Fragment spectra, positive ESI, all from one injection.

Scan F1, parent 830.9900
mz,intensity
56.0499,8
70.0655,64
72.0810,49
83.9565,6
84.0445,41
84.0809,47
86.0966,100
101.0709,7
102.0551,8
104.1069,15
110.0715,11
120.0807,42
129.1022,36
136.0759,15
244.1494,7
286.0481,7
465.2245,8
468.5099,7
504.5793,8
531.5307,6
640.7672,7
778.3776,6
By mass alone: 136.0759 C8H10NO+, 129.1022 C6H13N2O+, 120.0807 C8H10N+, 110.0715 C5H8N3+, 104.1069 C5H14NO+, 102.0551 C4H8NO2+, 101.0709 C4H9N2O+, 86.0966 C5H12N+, 84.0809 C5H10N+, 84.0445 C4H6NO+, 72.0810 C4H10N+, 70.0655 C4H8N+, 56.0499 C3H6N+. Often a marker: 120.0807 (phenylalanine immonium), 104.1069 (choline), 86.0966 (leucine or isoleucine immonium); isomers are possible. No confident formula. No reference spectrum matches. Retention time: 6.2 min.

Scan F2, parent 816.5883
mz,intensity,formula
50.9845,6,CNaO+
55.0548,7,C4H7+
57.0704,11,C4H9+
69.0702,35,C5H9+
83.0858,29,C6H11+
86.0965,72,C5H12N+
97.1014,33,C7H13+
146.9820,53,C2H5NaO4P+
184.0734,100,
539.5325,8,
Best ion formula, uncertain: C46H84NNaO7P+. Retention time: 8.0 min.

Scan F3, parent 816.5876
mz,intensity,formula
57.0706,7,C4H9+
85.1011,6,C6H13+
86.0966,38,C5H12N+
146.9821,23,C2H5NaO4P+
153.8839,6,
184.0734,100,
474.4061,6,
654.0947,7,
Best ion formula, uncertain: C46H84NNaO7P+. Retention time: 8.6 min.

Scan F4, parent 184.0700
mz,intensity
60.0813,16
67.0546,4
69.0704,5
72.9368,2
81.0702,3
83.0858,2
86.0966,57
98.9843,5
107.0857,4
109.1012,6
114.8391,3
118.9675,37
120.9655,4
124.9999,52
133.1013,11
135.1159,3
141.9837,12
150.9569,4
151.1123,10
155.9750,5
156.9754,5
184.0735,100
By mass alone: 60.0813 C3H10N+. No confident formula. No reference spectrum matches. Retention time: 8.7 min.

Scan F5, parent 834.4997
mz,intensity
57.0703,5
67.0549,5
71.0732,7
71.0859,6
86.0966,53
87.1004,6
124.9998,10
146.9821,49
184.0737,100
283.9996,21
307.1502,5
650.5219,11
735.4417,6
By mass alone: 86.0966 C5H12N+, 71.0859 C5H11+, 57.0703 C4H9+. No confident formula. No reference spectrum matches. Retention time: 9.0 min.

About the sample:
Sample origin: Mus musculus
Instrument: Q Exactive
This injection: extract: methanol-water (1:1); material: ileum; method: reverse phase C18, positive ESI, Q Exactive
Project: ABX 3D Mouse Plates 1-16
